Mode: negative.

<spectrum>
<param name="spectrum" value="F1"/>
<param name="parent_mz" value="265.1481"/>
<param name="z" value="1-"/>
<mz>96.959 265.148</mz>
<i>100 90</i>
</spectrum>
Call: Tentative composition C12H25O4S-. Eluted at 689 s. CE 40.

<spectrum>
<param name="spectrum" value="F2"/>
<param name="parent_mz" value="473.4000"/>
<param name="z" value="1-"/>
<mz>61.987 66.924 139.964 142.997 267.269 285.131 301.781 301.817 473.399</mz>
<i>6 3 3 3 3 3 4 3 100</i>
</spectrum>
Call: Tentative composition C31H53O3-. A better scan would help confirm this. Eluted at 691 s. CE 40.

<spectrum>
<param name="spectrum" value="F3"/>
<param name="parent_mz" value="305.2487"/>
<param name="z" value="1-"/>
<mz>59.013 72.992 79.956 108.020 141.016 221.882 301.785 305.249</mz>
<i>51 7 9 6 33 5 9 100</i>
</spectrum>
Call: Tentative composition C20H33O2-. A better scan would help confirm this. Eluted at 691 s. CE 40.

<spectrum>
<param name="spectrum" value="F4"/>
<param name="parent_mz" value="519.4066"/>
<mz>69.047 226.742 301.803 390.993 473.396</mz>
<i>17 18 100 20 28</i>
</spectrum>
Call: Tentative composition C32H55O5-. A better scan would help confirm this. Much of the strong signal is not assigned to this ion. Eluted at 690 s. CE 40.

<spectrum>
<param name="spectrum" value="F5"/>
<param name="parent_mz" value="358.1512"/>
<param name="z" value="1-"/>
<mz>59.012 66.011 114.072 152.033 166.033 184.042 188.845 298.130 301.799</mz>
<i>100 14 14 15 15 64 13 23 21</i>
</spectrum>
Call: Reads as metal adduct ion. Eluted at 687 s. CE 40.

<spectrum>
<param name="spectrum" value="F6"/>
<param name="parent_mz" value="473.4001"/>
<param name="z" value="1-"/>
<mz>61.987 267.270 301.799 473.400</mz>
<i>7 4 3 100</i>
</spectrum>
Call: Tentative composition C31H53O3-. A better scan would help confirm this. Eluted at 687 s. CE 40.

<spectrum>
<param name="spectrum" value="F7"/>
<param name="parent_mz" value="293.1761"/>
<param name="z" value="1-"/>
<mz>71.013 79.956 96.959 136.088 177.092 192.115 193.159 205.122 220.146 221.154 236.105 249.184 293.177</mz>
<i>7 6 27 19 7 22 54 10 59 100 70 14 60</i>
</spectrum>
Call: Ranked ion formulas (unconfirmed): C17H25O4-, score 0.91. If C17H25O4-: fragment formulas: 221.154 C14H21O2-, 205.122 C13H17O2-, 193.159 C13H21O-, 177.092 C11H13O2-. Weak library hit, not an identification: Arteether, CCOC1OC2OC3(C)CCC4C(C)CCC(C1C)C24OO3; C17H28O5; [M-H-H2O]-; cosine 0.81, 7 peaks. Eluted at 685 s. CE 40.

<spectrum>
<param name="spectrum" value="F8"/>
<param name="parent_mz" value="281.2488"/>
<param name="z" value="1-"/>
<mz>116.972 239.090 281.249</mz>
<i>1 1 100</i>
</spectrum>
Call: Tentative composition C18H33O2-. A better scan would help confirm this. Eluted at 691 s. CE 40.

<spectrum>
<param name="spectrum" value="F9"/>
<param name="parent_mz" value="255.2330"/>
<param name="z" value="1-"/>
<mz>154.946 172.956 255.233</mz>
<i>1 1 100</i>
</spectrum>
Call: Ion C16H31O2-, likely [M-H]- of C16H32O2; structure open. Eluted at 684 s. CE 40.

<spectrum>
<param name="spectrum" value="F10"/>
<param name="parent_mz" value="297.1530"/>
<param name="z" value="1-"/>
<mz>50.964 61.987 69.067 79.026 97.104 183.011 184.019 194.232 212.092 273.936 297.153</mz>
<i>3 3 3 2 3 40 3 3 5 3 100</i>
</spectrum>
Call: Ion C16H25O3S-, likely [M-H]- of C16H26O3S; structure open. Likely class: Benzene and substituted derivatives. A better scan would help confirm this. Eluted at 687 s. CE 40.
Structure candidates for C16H26O3S [M-H]-, most likely first: 4-decan-3-ylbenzenesulfonic acid, CCCCCCCC(CC)c1ccc(S(=O)(=O)O)cc1 (0.17) | 4-decan-2-ylbenzenesulfonic acid, CCCCCCCCC(C)c1ccc(S(=O)(=O)O)cc1 (0.06) | 4-decylbenzenesulfonic acid, CCCCCCCCCCc1ccc(S(=O)(=O)O)cc1 (0.04) | 4-decan-5-ylbenzenesulfonic acid, CCCCCC(CCCC)c1ccc(S(=O)(=O)O)cc1 (0.04) | C10-LAS, CCCCCCC(CCC)c1ccc(S(=O)(=O)O)cc1 (0.03) | none of these (0.66)
Fragment ions: 183.011 C8H7O3S- | 297.153 C16H25O3S- precursor

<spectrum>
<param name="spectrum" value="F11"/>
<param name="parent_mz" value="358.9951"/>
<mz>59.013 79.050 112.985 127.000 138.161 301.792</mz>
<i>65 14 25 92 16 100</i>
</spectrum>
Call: Probably not a sample metabolite as such: salt cluster ion, C8H9O8F3Na3-. Eluted at 689 s. CE 40.

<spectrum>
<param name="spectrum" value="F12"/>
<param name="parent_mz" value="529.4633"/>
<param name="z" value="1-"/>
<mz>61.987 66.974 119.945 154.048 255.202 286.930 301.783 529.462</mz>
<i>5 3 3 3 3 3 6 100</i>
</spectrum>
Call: Tentative composition C35H61O3-. A better scan would help confirm this. Eluted at 685 s. CE 40.

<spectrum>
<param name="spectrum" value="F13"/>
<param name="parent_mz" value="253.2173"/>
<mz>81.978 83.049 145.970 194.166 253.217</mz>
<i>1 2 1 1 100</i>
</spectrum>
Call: Tentative composition C16H29O2-. A better scan would help confirm this. Eluted at 692 s. CE 40.

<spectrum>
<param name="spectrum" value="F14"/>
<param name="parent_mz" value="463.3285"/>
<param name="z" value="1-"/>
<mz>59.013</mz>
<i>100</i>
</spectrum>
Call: Tentative composition C24H47O8-. Eluted at 688 s. CE 40.

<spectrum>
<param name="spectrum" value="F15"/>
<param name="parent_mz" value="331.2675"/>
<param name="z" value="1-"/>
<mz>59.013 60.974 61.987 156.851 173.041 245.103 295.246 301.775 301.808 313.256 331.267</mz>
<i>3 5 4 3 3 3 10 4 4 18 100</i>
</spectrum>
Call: Neutral losses: H2O to 313.256, 2 H2O to 295.246. Ranked ion formulas (unconfirmed): C19H39O2S-, score 0.45. Eluted at 689 s. CE 40.

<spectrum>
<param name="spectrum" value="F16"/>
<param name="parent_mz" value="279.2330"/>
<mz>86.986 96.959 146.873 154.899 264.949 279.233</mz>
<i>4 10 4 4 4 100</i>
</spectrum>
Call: Tentative composition C18H31O2-. A better scan would help confirm this. Eluted at 688 s. CE 40.

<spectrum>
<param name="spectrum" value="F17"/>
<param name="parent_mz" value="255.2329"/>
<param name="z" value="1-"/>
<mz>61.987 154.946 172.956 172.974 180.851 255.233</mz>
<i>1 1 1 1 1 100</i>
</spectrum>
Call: Tentative composition C16H31O2-. A better scan would help confirm this. Eluted at 689 s. CE 40.

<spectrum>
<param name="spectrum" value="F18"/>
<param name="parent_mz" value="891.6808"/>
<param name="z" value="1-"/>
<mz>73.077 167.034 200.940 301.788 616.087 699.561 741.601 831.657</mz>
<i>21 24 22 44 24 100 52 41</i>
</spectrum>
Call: Neutral losses: C2H4O2 to 831.657. Eluted at 689 s. CE 40.

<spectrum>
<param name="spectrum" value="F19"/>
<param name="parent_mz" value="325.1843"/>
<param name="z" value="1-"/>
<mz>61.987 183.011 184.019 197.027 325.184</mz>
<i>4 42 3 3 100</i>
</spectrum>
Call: Tentatively 4-dodecan-6-ylbenzenesulfonic acid, CCCCCCC(CCCCC)c1ccc(S(=O)(=O)O)cc1 or a related isomer (C18H30O3S, [M-H]-). Eluted at 687 s. CE 40.
Structure candidates for C18H30O3S [M-H]-, most likely first: 4-dodecan-3-ylbenzenesulfonic acid, CCCCCCCCCC(CC)c1ccc(S(=O)(=O)O)cc1 (0.30) | 4-dodecan-2-ylbenzenesulfonic acid, CCCCCCCCCCC(C)c1ccc(S(=O)(=O)O)cc1 (0.09) | 4-dodecan-6-ylbenzenesulfonic acid, CCCCCCC(CCCCC)c1ccc(S(=O)(=O)O)cc1 (0.03) | 4-(4,6,8-trimethylnonan-3-yl)benzenesulfonic acid, CCC(c1ccc(S(=O)(=O)O)cc1)C(C)CC(C)CC(C)C (0.03) | none of these (0.55)
Fragment ions: 183.011 C8H7O3S- | 197.027 C9H9O3S- | 325.184 C18H29O3S- precursor

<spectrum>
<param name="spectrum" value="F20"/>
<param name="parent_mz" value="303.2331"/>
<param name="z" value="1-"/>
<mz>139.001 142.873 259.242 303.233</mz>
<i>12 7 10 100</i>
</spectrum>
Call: Tentative composition C20H31O2-. A better scan would help confirm this. Eluted at 687 s. CE 40.

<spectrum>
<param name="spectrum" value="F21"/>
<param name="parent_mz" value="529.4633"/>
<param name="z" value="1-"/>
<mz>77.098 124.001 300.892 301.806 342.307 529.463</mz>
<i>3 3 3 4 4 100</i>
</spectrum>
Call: Tentative composition C35H61O3-. A better scan would help confirm this. Eluted at 690 s. CE 40.

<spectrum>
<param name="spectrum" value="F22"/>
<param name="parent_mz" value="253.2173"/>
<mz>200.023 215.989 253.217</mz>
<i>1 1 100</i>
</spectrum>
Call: The ion is C16H29O2-. A better scan would help confirm this. Eluted at 687 s. CE 40.

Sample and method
Species: Homo sapiens; Rickettsia parkeri
Acquired on: Thermo Q Exactive HF hybrid Orbitrap
Treatment: Rickettsia parkeri infection
Strain: A549
Time: 4 days
Material: A549 cells
Study: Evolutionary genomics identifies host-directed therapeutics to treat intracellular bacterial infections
